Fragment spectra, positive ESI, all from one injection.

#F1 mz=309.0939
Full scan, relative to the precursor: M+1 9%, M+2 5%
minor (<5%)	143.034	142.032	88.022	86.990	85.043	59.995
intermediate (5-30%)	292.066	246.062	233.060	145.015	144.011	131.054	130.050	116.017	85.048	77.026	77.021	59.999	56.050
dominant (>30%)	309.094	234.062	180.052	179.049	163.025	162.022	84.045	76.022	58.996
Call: Mass differences fit C2H5NO2 to 234.062, C5H7NO3 to 180.052. Low-mass fragments fit 130.050 C5H8NO3+, 84.045 C4H6NO+, 56.050 C3H6N+. Often a marker: 84.045 (glutamate or glutamine fragment); isomers are possible. Ranked ion formulas (unconfirmed): C11H21N2O4S2+ 0.38. Retention time: 689 s.

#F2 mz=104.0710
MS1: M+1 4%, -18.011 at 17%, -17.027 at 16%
minor (<5%)	68.050
intermediate (5-30%)	104.071 [precursor]	86.061 [C4H8NO+ loss of H2O]
dominant (>30%)	87.045 [C4H7O2+ loss of NH3]	69.034 [C4H5O+ loss of H2O + NH3]
Call: [M+H]+ of C4H9NO2, probably gamma-Aminobutyric acid, NCCCC(=O)O. (p = 0.75). Retention time: 719 s.
Structure candidates for C4H9NO2 [M+H]+, most likely first: 75% gamma-Aminobutyric acid, NCCCC(=O)O; 25% other

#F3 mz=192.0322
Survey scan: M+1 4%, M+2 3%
minor (<5%)	175.006 [C6H7O4S+ loss of NH3]	129.001
intermediate (5-30%)	192.033 [precursor]	105.001 [C3H5O2S+ loss of C3H5NO2]	100.022 [C4H6NS+ loss of C2H4O4]	88.040 [C3H6NO2+]	86.990 [C3H3OS+]	58.996 [C2H3S+]
dominant (>30%)	146.027 [C5H8NO2S+ loss of CH2O2]
Call: Tentatively 2-methyl-1,3-thiazolidine-2,4-dicarboxylic acid, CC1(C(=O)O)NC(C(=O)O)CS1 (C6H9NO4S, [M+H]+). Likely class: Carboxylic acids and derivatives. (p = 0.60). Retention time: 725 s.
Structure candidates for C6H9NO4S [M+H]+, most likely first: 60% 2-methyl-1,3-thiazolidine-2,4-dicarboxylic acid, CC1(C(=O)O)NC(C(=O)O)CS1; 6% 2-(carboxymethyl)-1,3-thiazolidine-4-carboxylic acid, O=C(O)CC1NC(C(=O)O)CS1; 6% thiomorpholine-3,5-dicarboxylic acid, O=C(O)C1CSCC(C(=O)O)N1; 5% thiomorpholine-2,5-dicarboxylic acid, O=C(O)C1CSC(C(=O)O)CN1; 4% 2-methyl-1,3-thiazolidine-2,5-dicarboxylic acid, CC1(C(=O)O)NCC(C(=O)O)S1; 19% other

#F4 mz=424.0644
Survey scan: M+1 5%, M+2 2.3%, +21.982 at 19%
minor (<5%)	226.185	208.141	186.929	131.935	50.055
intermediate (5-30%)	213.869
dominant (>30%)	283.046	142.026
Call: Mass differences fit C2H8NO4P to 283.046. Ranked ion formulas (unconfirmed): C14H19NO12P+ 0.45. Retention time: 762 s.

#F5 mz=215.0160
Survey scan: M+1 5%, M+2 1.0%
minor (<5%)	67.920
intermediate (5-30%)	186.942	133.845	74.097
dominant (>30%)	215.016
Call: Likely inorganic or metal-containing ion. (p = 0.65). Retention time: 904 s.

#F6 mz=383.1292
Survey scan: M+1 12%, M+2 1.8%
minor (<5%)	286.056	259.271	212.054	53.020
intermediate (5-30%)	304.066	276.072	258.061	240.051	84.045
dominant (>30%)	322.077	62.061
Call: Low-mass fragments fit 84.045 C4H6NO+, 62.061 C2H8NO+. Retention time: 1018 s.

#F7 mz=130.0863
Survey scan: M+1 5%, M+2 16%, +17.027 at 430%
minor (<5%)	56.050 [C3H6N+ loss of C3H6O2]
intermediate (5-30%)	130.087 [precursor]
dominant (>30%)	84.081 [C5H10N+ loss of CH2O2]
Call: Tentatively Pipecolic acid, O=C(O)C1CCCCN1 (C6H11NO2, [M+H]+). Likely class: Carboxylic acids and derivatives. (p = 0.67). Retention time: 1134 s.
Structure candidates for C6H11NO2 [M+H]+, most likely first: 67% Pipecolic acid, O=C(O)C1CCCCN1; 33% other

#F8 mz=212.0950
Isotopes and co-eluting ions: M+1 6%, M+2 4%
minor (<5%)	168.069 [C5H14NO3S+ loss of C2H4O]	123.011 [C3H7O3S+ loss of C4H11NO]	90.092 [C4H12NO+]	88.076 [C4H10NO+]	70.066 [C4H8N+]	59.050 [C3H7O+]
intermediate (5-30%)	72.082 [C4H10N+]	58.066 [C3H8N+]
dominant (>30%)	212.095 [precursor]
Call: Composition C7H18NO4S+; not identified further. Likely class: Organic sulfonic acids and derivatives. (p = 1.00). Retention time: 1403 s.
Structure candidates for C7H17NO4S [M+H]+, most likely first: 30% C[N+](C)(CCO)CCCS(=O)(=O)[O-]; 70% other

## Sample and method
Source: Mus musculus
Acquired on: Thermo Q Exactive HF hybrid Orbitrap
Time: postnatal day 10
Health: normal control
Treatment: vehicle (PBS)
Method: HILIC; SeQuant ZIC-pHILIC (150 x 2.1mm, 5um)
Extract: 80% methanol
Strain: C57BL/6J
Material: Retina
Study: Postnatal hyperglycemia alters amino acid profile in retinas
